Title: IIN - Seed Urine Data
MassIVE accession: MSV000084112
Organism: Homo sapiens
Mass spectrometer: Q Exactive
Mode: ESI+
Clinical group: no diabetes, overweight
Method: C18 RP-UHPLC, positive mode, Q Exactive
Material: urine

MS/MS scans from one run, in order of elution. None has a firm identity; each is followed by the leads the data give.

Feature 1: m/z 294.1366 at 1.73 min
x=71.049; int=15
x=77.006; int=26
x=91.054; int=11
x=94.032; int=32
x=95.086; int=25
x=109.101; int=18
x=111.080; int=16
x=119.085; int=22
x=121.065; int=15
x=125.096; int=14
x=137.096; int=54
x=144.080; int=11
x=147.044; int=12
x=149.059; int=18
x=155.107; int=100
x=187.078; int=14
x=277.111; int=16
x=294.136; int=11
Precursor loses NH3 to 277.111. Ion C12H24NO5S+, likely [M+H]+ of C12H23NO5S; structure open. A better scan would help confirm this. (p = 0.79)

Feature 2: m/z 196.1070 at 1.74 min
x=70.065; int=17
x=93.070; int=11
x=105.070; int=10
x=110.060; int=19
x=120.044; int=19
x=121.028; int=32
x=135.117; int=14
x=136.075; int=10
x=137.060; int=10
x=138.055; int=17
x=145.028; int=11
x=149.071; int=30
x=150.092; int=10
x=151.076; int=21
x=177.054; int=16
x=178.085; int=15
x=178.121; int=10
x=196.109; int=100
Ion formula probably C9H14N3O2+. A better scan would help confirm this. (p = 0.81)

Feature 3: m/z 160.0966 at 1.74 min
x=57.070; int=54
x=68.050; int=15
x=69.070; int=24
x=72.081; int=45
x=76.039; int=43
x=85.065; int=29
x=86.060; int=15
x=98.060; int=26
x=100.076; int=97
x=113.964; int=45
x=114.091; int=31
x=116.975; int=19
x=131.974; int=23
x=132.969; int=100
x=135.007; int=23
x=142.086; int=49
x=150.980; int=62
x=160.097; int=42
Precursor loses H2O to 142.086, CH2O2 to 114.091, C2H4O2 to 100.076, C2H5NO2 to 85.065. Ion C7H14NO3+, likely [M+H]+ of C7H13NO3; structure open. (p = 0.98).
Candidates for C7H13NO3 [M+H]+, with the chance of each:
0.04 Gly-C5:0, CCCCC(=O)NCC(=O)O
0.04 Isovalerylglycine, CC(C)CC(=O)NCC(=O)O
0.03 2-methylbutyrylglycine, CCC(C)C(=O)NCC(=O)O
0.89 not listed

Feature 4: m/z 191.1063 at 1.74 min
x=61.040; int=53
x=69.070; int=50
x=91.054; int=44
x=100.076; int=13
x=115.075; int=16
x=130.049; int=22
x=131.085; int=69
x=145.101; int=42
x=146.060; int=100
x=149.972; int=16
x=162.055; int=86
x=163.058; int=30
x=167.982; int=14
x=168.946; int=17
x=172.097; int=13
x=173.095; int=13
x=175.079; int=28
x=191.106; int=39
Precursor loses H2O to 173.095, CH2O2 to 145.101, C2H4O2 to 131.085. The ion is C12H15O2+. Some main peaks are unassigned, so the spectrum may be mixed.

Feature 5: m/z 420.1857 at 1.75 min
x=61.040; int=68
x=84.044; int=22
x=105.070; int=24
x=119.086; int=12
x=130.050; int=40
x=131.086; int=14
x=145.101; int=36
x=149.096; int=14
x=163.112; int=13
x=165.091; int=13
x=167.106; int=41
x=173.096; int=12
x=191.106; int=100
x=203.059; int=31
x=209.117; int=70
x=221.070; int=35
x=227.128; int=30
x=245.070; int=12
Ion formula probably C18H30NO10+. (p = 0.87)

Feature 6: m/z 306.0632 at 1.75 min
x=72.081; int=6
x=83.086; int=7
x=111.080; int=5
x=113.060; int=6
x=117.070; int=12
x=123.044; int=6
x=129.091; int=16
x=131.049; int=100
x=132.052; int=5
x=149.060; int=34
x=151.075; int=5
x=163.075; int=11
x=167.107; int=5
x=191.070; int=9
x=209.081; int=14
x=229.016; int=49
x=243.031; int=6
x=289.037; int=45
Precursor loses NH3 to 289.037. Formula candidates: C11H16NO7S+ 0.74; C14H13ClN3O3+ 0.21. If C11H16NO7S+: main product ions: 289.037 C11H13O7S+, 229.016 C9H9O5S+, 149.060 C9H9O2+, 131.049 C9H7O+. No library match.

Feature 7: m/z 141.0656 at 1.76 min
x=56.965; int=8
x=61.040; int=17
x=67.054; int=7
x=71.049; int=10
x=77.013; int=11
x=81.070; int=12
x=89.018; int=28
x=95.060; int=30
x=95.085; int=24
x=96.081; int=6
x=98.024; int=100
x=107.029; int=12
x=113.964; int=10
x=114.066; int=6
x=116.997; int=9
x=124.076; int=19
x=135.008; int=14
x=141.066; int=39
Precursor loses CH2O2 to 95.060. Ion C6H9N2O2+, likely [M+H]+ of C6H8N2O2; structure open. (p = 0.89)

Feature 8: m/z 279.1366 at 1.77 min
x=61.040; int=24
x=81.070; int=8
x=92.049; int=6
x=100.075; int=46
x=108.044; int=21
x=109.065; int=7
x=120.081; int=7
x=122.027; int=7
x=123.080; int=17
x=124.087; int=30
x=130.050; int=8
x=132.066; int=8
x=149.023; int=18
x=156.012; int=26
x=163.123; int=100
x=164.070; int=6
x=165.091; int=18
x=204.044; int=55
Ion formula probably C19H19O2+. This spectrum alone may not be enough to confirm it. Some main peaks are unassigned, so the spectrum may be mixed.

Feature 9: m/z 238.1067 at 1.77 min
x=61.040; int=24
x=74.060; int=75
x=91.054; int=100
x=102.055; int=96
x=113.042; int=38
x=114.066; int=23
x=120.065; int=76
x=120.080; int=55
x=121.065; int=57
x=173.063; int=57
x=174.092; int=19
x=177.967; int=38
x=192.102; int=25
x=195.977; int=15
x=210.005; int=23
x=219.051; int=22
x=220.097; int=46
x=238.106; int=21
Precursor loses H2O to 220.097, CH2O2 to 192.102, CH2O2 + H2O to 174.092. [M+H]+ of C12H15NO4; a weak lead is phenylacetylthreonine, CC(O)C(NC(=O)Cc1ccccc1)C(=O)O or something close to it. Class: Carboxylic acids and derivatives. (p = 0.51).
Candidates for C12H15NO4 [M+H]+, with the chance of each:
0.20 phenylacetylthreonine, CC(O)C(NC(=O)Cc1ccccc1)C(=O)O
0.80 not listed

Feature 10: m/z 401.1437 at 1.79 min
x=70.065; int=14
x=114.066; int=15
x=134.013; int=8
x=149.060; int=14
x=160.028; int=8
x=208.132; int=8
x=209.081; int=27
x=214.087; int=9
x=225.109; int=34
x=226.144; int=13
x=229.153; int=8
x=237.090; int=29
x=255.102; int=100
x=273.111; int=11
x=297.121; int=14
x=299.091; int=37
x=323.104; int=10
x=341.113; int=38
Small ions: 114.066 C4H8N3O+, 70.065 C4H8N+. No formula scored well. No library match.

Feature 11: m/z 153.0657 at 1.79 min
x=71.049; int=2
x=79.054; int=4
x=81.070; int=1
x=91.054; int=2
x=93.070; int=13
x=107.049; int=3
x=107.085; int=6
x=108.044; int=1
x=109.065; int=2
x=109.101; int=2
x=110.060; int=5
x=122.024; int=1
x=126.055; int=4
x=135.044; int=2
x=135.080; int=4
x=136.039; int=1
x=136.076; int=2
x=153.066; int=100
Precursor loses NH3 to 136.039, HCN to 126.055, CH5N to 122.024, HNCO to 110.060. Fragment formulas: 136.039 C7H6NO2+, 126.055 C6H8NO2+, 110.060 C6H8NO+, 81.070 C6H9+, 79.054 C6H7+, 71.049 C4H7O+. The ion is C7H9N2O2+.

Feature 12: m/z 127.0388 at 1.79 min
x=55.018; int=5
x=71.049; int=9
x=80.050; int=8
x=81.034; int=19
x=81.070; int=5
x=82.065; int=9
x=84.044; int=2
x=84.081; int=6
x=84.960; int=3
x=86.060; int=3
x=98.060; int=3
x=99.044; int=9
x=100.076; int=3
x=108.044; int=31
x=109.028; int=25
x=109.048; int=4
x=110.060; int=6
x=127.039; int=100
Precursor loses H2O to 109.028, CO to 99.044, CH2O2 to 81.034. Small ions: 109.028 C6H5O2+, 99.044 C5H7O2+, 81.034 C5H5O+, 71.049 C4H7O+, 55.018 C3H3O+. No formula scored well. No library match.

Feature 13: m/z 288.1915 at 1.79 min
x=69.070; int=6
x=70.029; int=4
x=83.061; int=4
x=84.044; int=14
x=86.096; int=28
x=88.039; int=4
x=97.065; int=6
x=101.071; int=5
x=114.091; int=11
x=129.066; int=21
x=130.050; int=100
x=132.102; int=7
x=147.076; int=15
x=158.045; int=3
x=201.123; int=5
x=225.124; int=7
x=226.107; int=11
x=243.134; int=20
Precursor loses C2H7N to 243.134. Likely the lipid FA 8:1 amide of glutamine (C13H22N2O4, [M+NH4]+). (p = 0.80)

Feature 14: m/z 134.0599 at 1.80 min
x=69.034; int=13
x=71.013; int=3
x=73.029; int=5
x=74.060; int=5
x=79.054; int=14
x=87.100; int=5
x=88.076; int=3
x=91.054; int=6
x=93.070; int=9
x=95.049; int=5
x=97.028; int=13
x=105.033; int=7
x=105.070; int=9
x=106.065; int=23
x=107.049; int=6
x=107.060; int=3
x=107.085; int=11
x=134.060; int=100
Precursor loses HCN to 107.049, CO to 106.065, HNCO to 91.054. Peaks explained: 106.065 C7H8N+, 79.054 C6H7+. Ion C8H8NO+, likely [M+H]+ of C8H7NO; structure open. (p = 0.80).
Candidates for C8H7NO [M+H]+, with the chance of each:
0.19 2-Oxindole, O=C1Cc2ccccc2N1
0.13 3-hydroxyindole, Oc1c[nH]c2ccccc12
0.07 Mandelonitrile, N#CC(O)c1ccccc1
0.03 5-hydroxyindole, Oc1ccc2[nH]ccc2c1
0.58 not listed

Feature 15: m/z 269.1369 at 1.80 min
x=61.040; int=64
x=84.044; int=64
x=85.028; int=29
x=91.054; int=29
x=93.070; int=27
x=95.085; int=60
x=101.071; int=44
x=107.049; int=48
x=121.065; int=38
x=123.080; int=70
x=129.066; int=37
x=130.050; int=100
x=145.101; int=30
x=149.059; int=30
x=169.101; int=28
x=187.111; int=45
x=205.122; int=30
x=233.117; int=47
Precursor loses CH2O2 + H2O to 205.122, C6H10O4 to 123.080. Small ions: 123.080 C8H11O+, 107.049 C7H7O+, 101.071 C4H9N2O+, 95.085 C7H11+, 84.044 C4H6NO+. Commonly read as 84.044 (glutamate or glutamine fragment), though other structures fit. No formula scored well. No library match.

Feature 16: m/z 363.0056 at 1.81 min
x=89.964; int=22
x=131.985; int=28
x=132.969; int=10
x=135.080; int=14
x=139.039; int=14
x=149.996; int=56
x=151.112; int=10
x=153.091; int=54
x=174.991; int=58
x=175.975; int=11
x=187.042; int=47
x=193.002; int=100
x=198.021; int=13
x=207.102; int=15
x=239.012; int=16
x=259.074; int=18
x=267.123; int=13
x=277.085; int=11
Small ions: 135.080 C9H11O+. Formula candidates: C10H11N4O7S2+ 0.12. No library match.

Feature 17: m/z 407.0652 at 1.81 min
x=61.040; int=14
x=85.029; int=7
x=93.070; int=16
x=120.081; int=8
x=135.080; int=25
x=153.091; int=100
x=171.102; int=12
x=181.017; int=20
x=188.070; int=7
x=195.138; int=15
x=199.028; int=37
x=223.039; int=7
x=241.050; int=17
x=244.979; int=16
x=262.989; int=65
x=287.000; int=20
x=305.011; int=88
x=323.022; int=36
Small ions: 171.102 C9H15O3+, 135.080 C9H11O+, 120.081 C8H10N+, 93.070 C7H9+, 85.029 C4H5O2+. No formula scored well. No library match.

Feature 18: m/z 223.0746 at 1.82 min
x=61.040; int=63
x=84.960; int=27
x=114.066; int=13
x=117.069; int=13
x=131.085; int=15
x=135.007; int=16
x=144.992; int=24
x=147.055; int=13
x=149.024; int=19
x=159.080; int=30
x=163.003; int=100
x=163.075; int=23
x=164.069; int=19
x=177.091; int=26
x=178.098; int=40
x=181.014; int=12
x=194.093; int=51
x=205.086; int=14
Ion formula probably C7H15N2O4S+. A better scan would help confirm this. Some main peaks are unassigned, so the spectrum may be mixed.

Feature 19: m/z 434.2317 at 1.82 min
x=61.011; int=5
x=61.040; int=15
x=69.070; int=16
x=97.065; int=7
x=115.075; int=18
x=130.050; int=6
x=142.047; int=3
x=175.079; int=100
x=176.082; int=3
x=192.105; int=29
Small ions: 130.050 C5H8NO3+, 115.075 C6H11O2+, 97.065 C6H9O+, 69.070 C5H9+. Formula candidates: C19H36N3O6S+ 0.34. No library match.

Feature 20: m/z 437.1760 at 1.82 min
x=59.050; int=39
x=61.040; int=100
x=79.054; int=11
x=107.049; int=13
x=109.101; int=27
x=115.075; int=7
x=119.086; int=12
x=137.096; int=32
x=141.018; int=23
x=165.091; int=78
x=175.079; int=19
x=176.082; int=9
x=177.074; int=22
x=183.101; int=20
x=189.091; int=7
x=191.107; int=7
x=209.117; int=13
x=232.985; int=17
Fragment formulas: 165.091 C10H13O2+, 137.096 C9H13O+, 59.050 C3H7O+. Ion formula probably C17H29N2O11+. (p = 0.51)

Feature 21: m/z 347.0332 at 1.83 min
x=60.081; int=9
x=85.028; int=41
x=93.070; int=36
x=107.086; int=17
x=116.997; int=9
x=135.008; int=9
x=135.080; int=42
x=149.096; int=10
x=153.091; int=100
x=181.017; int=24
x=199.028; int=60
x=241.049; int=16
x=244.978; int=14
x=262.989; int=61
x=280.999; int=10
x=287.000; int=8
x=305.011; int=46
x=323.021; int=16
Small ions: 135.080 C9H11O+, 107.086 C8H11+, 93.070 C7H9+, 85.028 C4H5O2+, 60.081 C3H10N+. Commonly read as 85.028 (the acylcarnitine marker), though other structures fit. No formula scored well. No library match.

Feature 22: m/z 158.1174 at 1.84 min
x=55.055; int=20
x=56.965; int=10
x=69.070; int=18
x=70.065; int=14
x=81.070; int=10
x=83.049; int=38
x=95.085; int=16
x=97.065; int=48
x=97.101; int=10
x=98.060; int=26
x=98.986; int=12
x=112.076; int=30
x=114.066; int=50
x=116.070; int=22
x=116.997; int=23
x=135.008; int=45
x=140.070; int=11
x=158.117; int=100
Precursor loses C3H6 to 116.070, C2H6O to 112.076. Fragments: 112.076 C6H10NO+, 98.060 C5H8NO+, 97.065 C6H9O+, 83.049 C5H7O+. The ion is C8H16NO2+. (p = 0.94)

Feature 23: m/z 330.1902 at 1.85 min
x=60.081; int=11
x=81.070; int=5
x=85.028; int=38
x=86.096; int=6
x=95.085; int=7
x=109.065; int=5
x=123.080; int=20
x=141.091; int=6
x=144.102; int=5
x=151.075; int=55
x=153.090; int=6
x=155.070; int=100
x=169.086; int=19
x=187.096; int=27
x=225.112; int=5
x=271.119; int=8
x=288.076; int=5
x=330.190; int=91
Assigned ions: 155.070 C8H11O3+, 151.075 C9H11O2+. A weak lead: CAR 9:2;O2, C16H27NO6, [M+H]+. (p = 0.50)

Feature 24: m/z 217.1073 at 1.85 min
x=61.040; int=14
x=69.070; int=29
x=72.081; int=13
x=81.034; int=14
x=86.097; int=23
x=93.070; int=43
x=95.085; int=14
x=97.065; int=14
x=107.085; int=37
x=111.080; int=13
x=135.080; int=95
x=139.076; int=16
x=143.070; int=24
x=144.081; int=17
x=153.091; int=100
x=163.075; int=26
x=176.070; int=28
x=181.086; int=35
Precursor loses 2 H2O to 181.086, 3 H2O to 163.075, CH2O2 + H2O to 153.091. Small ions: 144.081 C10H10N+, 107.085 C8H11+, 93.070 C7H9+, 86.097 C5H12N+, 69.070 C5H9+. Commonly read as 86.097 (leucine or isoleucine immonium), though other structures fit. No formula scored well. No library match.

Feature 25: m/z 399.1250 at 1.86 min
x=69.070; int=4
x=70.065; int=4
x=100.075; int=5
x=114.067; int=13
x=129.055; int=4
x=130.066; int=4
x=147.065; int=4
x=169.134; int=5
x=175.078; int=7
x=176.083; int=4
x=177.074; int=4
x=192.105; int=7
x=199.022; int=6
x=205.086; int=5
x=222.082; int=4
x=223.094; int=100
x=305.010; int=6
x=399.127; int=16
Precursor loses C6H8O6 to 223.094. Assigned ions: 223.094 C10H16NaO4+, 205.086 C12H13O3+, 199.022 C6H8NaO6+. Ion formula probably C16H24NaO10+. (p = 0.81)
